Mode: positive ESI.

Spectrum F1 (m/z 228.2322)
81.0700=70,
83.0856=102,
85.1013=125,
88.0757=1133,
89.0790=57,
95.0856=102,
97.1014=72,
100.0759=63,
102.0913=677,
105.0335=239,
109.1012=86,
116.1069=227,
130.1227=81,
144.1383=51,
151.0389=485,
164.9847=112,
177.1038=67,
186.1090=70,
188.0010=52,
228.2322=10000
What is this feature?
[M+H]+ of C14H29NO; probably Tetradecanamide, CCCCCCCCCCCCCC(N)=O or a near isomer. Likely class: Fatty Acyls. Retention time: 384 s.
Peaks:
  81.0700 C6H9+
  83.0856 C6H11+
  85.1013 C6H13+
  88.0757 C4H10NO+
  95.0856 C7H11+
  97.1014 C7H13+
  100.0759 C5H10NO+
  102.0913 C5H12NO+
  109.1012 C8H13+
  116.1069 C6H14NO+
  130.1227 C7H16NO+ loss of C7H14
  144.1383 C8H18NO+ loss of C6H12
  228.2322 C14H30NO+ (precursor)
Chance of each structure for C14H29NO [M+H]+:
  Tetradecanamide, CCCCCCCCCCCCCC(N)=O, p=79%
  other, p=21%

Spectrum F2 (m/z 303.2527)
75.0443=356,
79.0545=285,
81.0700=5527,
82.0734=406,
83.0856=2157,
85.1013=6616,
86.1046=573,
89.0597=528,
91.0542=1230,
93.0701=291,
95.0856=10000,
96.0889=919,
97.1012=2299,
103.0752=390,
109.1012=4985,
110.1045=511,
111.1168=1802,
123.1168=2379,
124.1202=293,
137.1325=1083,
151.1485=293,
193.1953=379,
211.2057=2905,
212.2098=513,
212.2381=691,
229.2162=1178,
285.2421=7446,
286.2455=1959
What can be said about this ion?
Probably MG 14:0, C17H34O4, as [M+H]+. Retention time: 387 s.
Peaks:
  81.0700 C6H9+
  83.0856 C6H11+
  85.1013 C6H13+
  91.0542 C7H7+
  95.0856 C7H11+
  97.1012 C7H13+
  109.1012 C8H13+
  111.1168 C8H15+
  137.1325 C10H17+
  211.2057 C14H27O+ loss of C3H8O3
  229.2162 C14H29O2+ loss of C3H6O2
  285.2421 C17H33O3+ loss of H2O

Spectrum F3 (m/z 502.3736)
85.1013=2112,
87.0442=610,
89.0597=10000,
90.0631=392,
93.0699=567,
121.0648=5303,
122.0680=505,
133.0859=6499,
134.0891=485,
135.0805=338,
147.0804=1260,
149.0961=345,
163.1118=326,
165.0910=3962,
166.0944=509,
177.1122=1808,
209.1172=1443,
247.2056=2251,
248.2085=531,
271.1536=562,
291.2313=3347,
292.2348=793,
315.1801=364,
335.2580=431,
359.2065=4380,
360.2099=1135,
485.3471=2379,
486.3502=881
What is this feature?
Tentatively CCCCCCCCCc1ccc(OCCOCCOCCOCCOCCOCCO)cc1 or a related isomer (C27H48O7, [M+NH4]+). Likely class: Benzene and substituted derivatives. Retention time: 387 s.
Peaks:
  85.1013 C6H13+
  87.0442 C4H7O2+
  93.0699 C7H9+
  121.0648 C8H9O+
  147.0804 C10H11O+
  165.0910 C10H13O2+
  209.1172 C12H17O3+
  247.2056 C17H27O+
  271.1536 C14H23O5+
  359.2065 C18H31O7+
  485.3471 C27H49O7+ loss of NH3
Chance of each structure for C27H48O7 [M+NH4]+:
  CCCCCCC(C)(C)c1ccc(OCCOCCOCCOCCOCCOCCO)cc1, p=21%
  CCCCCCCCCc1ccc(OCCOCCOCCOCCOCCOCCO)cc1, p=14%
  other, p=65%

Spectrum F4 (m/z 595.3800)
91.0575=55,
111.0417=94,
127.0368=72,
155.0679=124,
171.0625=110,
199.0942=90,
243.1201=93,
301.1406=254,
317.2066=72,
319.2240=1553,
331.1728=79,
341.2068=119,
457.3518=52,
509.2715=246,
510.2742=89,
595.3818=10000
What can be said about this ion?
Tentatively CCCCCCCCCc1ccc(OCCOCCOCCOCCOCCOCCOCCOCCO)cc1 or a related isomer (C31H56O9, [M+Na]+). This ion alone may not settle the call. Retention time: 382 s.
Peaks:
  111.0417 C4H8NaO2+
  127.0368 C4H8NaO3+
  155.0679 C6H12NaO3+
  171.0625 C6H12NaO4+
  199.0942 C8H16NaO4+
  243.1201 C10H20NaO5+
  317.2066 C18H30NaO3+
  319.2240 C18H32NaO3+
  331.1728 C14H28NaO7+
  509.2715 C25H42NaO9+ loss of C6H14
  595.3818 C31H56NaO9+ (precursor)

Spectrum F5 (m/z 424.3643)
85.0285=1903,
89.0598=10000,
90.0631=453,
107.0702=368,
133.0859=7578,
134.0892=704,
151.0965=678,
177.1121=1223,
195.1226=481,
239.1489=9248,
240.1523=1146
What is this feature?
[M+NH4]+ of C22H46O6; probably Laureth-5, CCCCCCCCCCCCOCCOCCOCCOCCOCCO or a near isomer. Likely class: Organooxygen compounds. Retention time: 393 s.
Peaks:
  85.0285 C4H5O2+
  151.0965 C6H15O4+
  195.1226 C8H19O5+
  239.1489 C10H23O6+
Chance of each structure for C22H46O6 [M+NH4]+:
  Laureth-5, CCCCCCCCCCCCOCCOCCOCCOCCOCCO, p=49%
  CCCCCCCCCCC(C)OCCOCCOCCOCCOCCO, p=17%
  CCCCCCCCCC(CC)OCCOCCOCCOCCOCCO, p=9%
  CCCCCCCC(CCCC)OCCOCCOCCOCCOCCO, p=4%
  other, p=21%

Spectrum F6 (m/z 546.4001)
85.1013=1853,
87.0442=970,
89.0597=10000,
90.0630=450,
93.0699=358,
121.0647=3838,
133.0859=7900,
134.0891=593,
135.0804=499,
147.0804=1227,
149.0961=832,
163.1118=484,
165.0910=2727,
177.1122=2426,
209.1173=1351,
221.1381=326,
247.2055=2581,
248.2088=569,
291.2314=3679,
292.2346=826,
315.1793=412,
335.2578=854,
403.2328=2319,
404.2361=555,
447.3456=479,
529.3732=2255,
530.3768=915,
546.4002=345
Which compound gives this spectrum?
Tentatively CCCCCCCCCc1ccc(OCCOCCOCCOCCOCCOCCOCCO)cc1 or a related isomer (C29H52O8, [M+NH4]+). Likely class: Benzene and substituted derivatives. Retention time: 388 s.
Peaks:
  85.1013 C6H13+
  87.0442 C4H7O2+
  121.0647 C8H9O+
  135.0804 C9H11O+
  147.0804 C10H11O+
  149.0961 C10H13O+
  163.1118 C11H15O+
  165.0910 C10H13O2+
  209.1173 C12H17O3+
  247.2055 C17H27O+
  291.2314 C19H31O2+
  315.1793 C16H27O6+
  403.2328 C20H35O8+
  447.3456 C28H47O4+ loss of CH9NO4
  529.3732 C29H53O8+ loss of NH3
  546.4002 C29H56NO8+ (precursor)
Chance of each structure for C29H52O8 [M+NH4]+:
  CCCCCCCCCc1ccc(OCCOCCOCCOCCOCCOCCOCCO)cc1, p=22%
  CCCCCCC(C)(C)c1ccc(OCCOCCOCCOCCOCCOCCOCCO)cc1, p=18%
  other, p=60%

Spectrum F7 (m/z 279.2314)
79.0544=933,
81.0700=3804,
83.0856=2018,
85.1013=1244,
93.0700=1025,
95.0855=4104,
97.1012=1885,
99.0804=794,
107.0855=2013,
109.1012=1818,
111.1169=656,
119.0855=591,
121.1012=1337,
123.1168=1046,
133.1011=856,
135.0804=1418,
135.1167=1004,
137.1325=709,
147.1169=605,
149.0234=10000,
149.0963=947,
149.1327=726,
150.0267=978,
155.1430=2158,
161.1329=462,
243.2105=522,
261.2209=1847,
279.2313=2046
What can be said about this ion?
Ion formula C18H31O2+; adduct and structure open. Likely class: Fatty Acyls. Retention time: 395 s.
Peaks:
  79.0544 C6H7+
  81.0700 C6H9+
  83.0856 C6H11+
  85.1013 C6H13+
  93.0700 C7H9+
  95.0855 C7H11+
  97.1012 C7H13+
  99.0804 C6H11O+
  107.0855 C8H11+
  109.1012 C8H13+
  111.1169 C8H15+
  119.0855 C9H11+
  133.1011 C10H13+
  135.0804 C9H11O+
  135.1167 C10H15+
  137.1325 C10H17+
  147.1169 C11H15+
  149.0963 C10H13O+
  149.1327 C11H17+
  155.1430 C10H19O+
  161.1329 C12H17+
  243.2105 C18H27+ loss of 2 H2O
  261.2209 C18H29O+ loss of H2O
  279.2313 C18H31O2+ (precursor)

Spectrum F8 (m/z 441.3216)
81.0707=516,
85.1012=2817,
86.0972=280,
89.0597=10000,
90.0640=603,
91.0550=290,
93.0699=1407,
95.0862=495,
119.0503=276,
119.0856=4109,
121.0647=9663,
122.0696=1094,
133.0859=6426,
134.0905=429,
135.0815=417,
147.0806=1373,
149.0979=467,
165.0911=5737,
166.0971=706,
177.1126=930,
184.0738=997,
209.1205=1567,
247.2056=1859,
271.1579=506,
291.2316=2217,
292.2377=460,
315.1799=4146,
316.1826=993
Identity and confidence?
Tentatively CCCCCCCCCc1ccc(OCCOCCOCCOCCOCCO)cc1 or a related isomer (C25H44O6, [M+H]+). Retention time: 390 s.
Peaks:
  81.0707 C6H9+
  85.1012 C6H13+
  93.0699 C7H9+
  95.0862 C7H11+
  119.0856 C9H11+
  121.0647 C8H9O+
  135.0815 C9H11O+
  147.0806 C10H11O+
  165.0911 C10H13O2+
  247.2056 C17H27O+
  291.2316 C19H31O2+
  315.1799 C16H27O6+
Chance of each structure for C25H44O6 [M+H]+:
  CCCCCCC(C)(C)c1ccc(OCCOCCOCCOCCOCCO)cc1, p=23%
  CCCCCCCCCc1ccc(OCCOCCOCCOCCOCCO)cc1, p=22%
  other, p=55%

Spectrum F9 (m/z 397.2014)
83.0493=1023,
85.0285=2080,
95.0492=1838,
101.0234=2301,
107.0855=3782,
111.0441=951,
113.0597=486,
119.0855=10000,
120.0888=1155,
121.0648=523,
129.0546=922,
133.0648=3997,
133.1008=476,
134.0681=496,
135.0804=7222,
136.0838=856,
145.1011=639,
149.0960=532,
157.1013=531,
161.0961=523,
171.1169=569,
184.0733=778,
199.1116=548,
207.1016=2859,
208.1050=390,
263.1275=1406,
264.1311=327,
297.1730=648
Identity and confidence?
Ion C24H29O5+, likely [M+H]+ of C24H28O5; structure open. Retention time: 383 s.
Peaks:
  83.0493 C5H7O+
  85.0285 C4H5O2+
  95.0492 C6H7O+
  101.0234 C4H5O3+
  107.0855 C8H11+
  111.0441 C6H7O2+
  113.0597 C6H9O2+
  119.0855 C9H11+
  121.0648 C8H9O+
  129.0546 C6H9O3+
  133.0648 C9H9O+
  133.1008 C10H13+
  135.0804 C9H11O+
  145.1011 C11H13+
  149.0960 C10H13O+
  157.1013 C12H13+
  161.0961 C11H13O+
  171.1169 C13H15+
  199.1116 C14H15O+
  207.1016 C12H15O3+
  263.1275 C15H19O4+

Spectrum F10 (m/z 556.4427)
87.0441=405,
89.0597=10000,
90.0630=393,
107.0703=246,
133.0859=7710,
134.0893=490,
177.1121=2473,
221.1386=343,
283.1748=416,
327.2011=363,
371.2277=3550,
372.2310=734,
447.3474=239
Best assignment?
[M+NH4]+ of C28H58O9; probably Octaethylene glycol monododecyl ether, CCCCCCCCCCCCOCCOCCOCCOCCOCCOCCOCCOCCO or a near isomer. Likely class: Organooxygen compounds. Retention time: 387 s.
Peaks:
  87.0441 C4H7O2+
  89.0597 C4H9O2+
  133.0859 C6H13O3+
  177.1121 C8H17O4+
  283.1748 C12H27O7+
  371.2277 C16H35O9+
Chance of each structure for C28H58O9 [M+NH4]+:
  Octaethylene glycol monododecyl ether, CCCCCCCCCCCCOCCOCCOCCOCCOCCOCCOCCOCCO, p=74%
  other, p=26%

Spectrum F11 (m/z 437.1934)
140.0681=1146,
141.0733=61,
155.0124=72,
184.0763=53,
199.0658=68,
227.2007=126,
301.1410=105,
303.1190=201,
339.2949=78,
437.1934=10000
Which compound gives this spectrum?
Ion formula C24H30NaO6+; adduct and structure open. This scan alone may not settle the call. Retention time: 381 s.

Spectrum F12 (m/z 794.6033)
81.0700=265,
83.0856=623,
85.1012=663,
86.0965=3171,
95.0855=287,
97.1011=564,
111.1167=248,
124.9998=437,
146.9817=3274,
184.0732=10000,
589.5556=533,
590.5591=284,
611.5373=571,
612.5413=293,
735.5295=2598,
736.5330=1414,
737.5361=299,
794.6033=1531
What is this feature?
Ion formula C44H86NNaO7P+; adduct and structure open. Likely class: Glycerophospholipids. This scan alone may not settle the call. Retention time: 394 s.
Peaks:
  83.0856 C6H11+
  85.1012 C6H13+
  86.0965 C5H12N+
  97.1011 C7H13+
  146.9817 C2H5NaO4P+
  735.5295 C41H77NaO7P+ loss of C3H9N
  794.6033 C44H86NNaO7P+ (precursor)

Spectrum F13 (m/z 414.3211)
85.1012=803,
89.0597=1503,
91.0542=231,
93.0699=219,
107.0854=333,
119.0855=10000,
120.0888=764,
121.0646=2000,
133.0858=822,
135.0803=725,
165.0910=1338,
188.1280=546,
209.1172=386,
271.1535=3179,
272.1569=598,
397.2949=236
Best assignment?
Tentatively nonoxynol 4, CCCCCCCCCc1ccc(OCCOCCOCCOCCO)cc1 or a related isomer (C23H40O5, [M+NH4]+). Retention time: 386 s.
Peaks:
  85.1012 C6H13+
  119.0855 C9H11+
  121.0646 C8H9O+
  135.0803 C9H11O+
  165.0910 C10H13O2+
  188.1280 C9H18NO3+
  271.1535 C14H23O5+
Chance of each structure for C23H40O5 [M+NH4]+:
  nonoxynol 4, CCCCCCCCCc1ccc(OCCOCCOCCOCCO)cc1, p=8%
  CCCCCCC(C)(C)c1ccc(OCCOCCOCCOCCO)cc1, p=5%
  other, p=87%

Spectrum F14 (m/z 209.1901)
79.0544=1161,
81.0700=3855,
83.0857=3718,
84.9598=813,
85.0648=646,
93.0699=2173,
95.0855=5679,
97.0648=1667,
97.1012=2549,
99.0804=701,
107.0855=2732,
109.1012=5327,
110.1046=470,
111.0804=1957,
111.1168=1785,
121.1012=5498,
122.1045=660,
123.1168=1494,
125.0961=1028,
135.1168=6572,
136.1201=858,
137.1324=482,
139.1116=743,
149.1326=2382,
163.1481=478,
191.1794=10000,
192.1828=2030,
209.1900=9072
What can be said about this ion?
Ion formula C14H25O+; adduct and structure open. This scan alone may not settle the call. Retention time: 395 s.
Peaks:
  79.0544 C6H7+
  81.0700 C6H9+
  83.0857 C6H11+
  85.0648 C5H9O+
  93.0699 C7H9+
  95.0855 C7H11+
  97.0648 C6H9O+
  97.1012 C7H13+
  99.0804 C6H11O+
  107.0855 C8H11+
  109.1012 C8H13+
  111.0804 C7H11O+ loss of C7H14
  111.1168 C8H15+ loss of C6H10O
  125.0961 C8H13O+ loss of C6H12
  135.1168 C10H15+ loss of C4H10O
  137.1324 C10H17+ loss of C4H8O
  139.1116 C9H15O+ loss of C5H10
  149.1326 C11H17+ loss of C3H8O
  163.1481 C12H19+ loss of C2H6O
  191.1794 C14H23+ loss of H2O
  209.1900 C14H25O+ (precursor)

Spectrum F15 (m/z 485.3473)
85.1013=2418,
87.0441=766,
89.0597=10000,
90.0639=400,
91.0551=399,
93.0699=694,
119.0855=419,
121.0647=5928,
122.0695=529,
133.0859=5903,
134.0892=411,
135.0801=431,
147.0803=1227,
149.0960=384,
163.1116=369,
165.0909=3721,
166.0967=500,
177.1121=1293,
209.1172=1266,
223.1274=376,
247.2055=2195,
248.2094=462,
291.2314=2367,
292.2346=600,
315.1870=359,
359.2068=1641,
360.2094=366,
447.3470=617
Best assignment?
Tentatively CCCCCCCCCc1ccc(OCCOCCOCCOCCOCCOCCO)cc1 or a related isomer (C27H48O7, [M+H]+). Likely class: Benzene and substituted derivatives. Retention time: 386 s.
Peaks:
  85.1013 C6H13+
  87.0441 C4H7O2+
  93.0699 C7H9+
  119.0855 C9H11+
  121.0647 C8H9O+
  135.0801 C9H11O+
  147.0803 C10H11O+
  165.0909 C10H13O2+
  209.1172 C12H17O3+
  247.2055 C17H27O+
  291.2314 C19H31O2+
  359.2068 C18H31O7+
Chance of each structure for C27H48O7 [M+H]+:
  CCCCCCCCCc1ccc(OCCOCCOCCOCCOCCOCCO)cc1, p=12%
  CCCCCCC(C)(C)c1ccc(OCCOCCOCCOCCOCCOCCO)cc1, p=12%
  other, p=76%

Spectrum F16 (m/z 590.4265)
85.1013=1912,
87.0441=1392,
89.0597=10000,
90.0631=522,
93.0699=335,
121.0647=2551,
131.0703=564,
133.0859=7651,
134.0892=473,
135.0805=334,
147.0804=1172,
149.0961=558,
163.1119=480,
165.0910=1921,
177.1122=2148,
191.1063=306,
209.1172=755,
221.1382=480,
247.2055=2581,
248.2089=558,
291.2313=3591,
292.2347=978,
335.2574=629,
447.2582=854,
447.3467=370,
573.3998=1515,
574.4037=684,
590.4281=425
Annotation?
Tentatively CCCCCCCCCc1ccc(OCCOCCOCCOCCOCCOCCOCCOCCO)cc1 or a related isomer (C31H56O9, [M+NH4]+). Likely class: Phenol ethers. Retention time: 385 s.
Peaks:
  85.1013 C6H13+
  87.0441 C4H7O2+
  121.0647 C8H9O+
  131.0703 C6H11O3+
  147.0804 C10H11O+
  149.0961 C10H13O+
  163.1119 C11H15O+
  165.0910 C10H13O2+
  209.1172 C12H17O3+
  247.2055 C17H27O+
  291.2313 C19H31O2+
  447.2582 C22H39O9+
  573.3998 C31H57O9+ loss of NH3
  590.4281 C31H60NO9+ (precursor)
Chance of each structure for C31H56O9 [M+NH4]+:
  CCCCCCCCCc1ccc(OCCOCCOCCOCCOCCOCCOCCOCCO)cc1, p=30%
  CCCCCCC(C)(C)c1ccc(OCCOCCOCCOCCOCCOCCOCCOCCO)cc1, p=20%
  other, p=50%

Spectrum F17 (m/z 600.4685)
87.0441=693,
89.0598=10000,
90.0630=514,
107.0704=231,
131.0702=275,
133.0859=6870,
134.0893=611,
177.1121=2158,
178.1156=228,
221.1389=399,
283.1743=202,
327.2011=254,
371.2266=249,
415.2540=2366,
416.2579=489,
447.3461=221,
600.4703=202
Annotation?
[M+NH4]+ of C30H62O10; probably Polidocanol, CCCCCCCCCCCCOCCOCCOCCOCCOCCOCCOCCOCCOCCO or a near isomer. Likely class: Organooxygen compounds. Retention time: 388 s.
Peaks:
  87.0441 C4H7O2+
  89.0598 C4H9O2+
  133.0859 C6H13O3+
  177.1121 C8H17O4+
  415.2540 C18H39O10+
  600.4703 C30H66NO10+ (precursor)
Chance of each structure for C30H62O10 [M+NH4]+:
  Polidocanol, CCCCCCCCCCCCOCCOCCOCCOCCOCCOCCOCCOCCOCCO, p=72%
  other, p=28%

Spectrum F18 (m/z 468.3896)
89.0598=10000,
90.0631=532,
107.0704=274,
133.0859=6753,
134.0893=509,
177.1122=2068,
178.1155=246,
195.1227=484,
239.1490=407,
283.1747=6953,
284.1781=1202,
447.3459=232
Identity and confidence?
Ion C24H54NO7+, likely [M+NH4]+ of C24H50O7; structure open. Likely class: Organooxygen compounds. Retention time: 391 s.
Peaks:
  195.1227 C8H19O5+
  239.1490 C10H23O6+
  283.1747 C12H27O7+
Chance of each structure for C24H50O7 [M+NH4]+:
  Hexaethylene glycol monododecyl ether, CCCCCCCCCCCCOCCOCCOCCOCCOCCOCCO, p=36%
  CCCCCCCCCCC(C)OCCOCCOCCOCCOCCOCCO (in silico), p=5%
  other, p=59%

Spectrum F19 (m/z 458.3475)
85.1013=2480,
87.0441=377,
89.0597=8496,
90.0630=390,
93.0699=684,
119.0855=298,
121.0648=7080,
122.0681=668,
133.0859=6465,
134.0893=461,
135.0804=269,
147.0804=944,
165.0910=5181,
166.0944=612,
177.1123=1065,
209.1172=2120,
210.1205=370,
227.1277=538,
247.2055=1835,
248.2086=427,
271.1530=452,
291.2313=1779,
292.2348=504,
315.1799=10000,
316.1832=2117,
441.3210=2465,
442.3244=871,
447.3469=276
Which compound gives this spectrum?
Tentatively CCCCCCCCCc1ccc(OCCOCCOCCOCCOCCO)cc1 or a related isomer (C25H44O6, [M+NH4]+). Retention time: 387 s.
Peaks:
  85.1013 C6H13+
  93.0699 C7H9+
  121.0648 C8H9O+
  147.0804 C10H11O+
  165.0910 C10H13O2+
  209.1172 C12H17O3+
  227.1277 C12H19O4+
  247.2055 C17H27O+
  271.1530 C14H23O5+
  315.1799 C16H27O6+
  441.3210 C25H45O6+ loss of NH3
Chance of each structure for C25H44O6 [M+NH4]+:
  CCCCCCC(C)(C)c1ccc(OCCOCCOCCOCCOCCO)cc1, p=28%
  CCCCCCCCCc1ccc(OCCOCCOCCOCCOCCO)cc1, p=14%
  other, p=58%

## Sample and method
Listed for the study as a whole: Homo sapiens, Propionibacterium acnes
Instrument: Q Exactive
Preparation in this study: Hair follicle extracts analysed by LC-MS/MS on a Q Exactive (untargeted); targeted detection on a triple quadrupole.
Project: hair follicles propimycin detection
MassIVE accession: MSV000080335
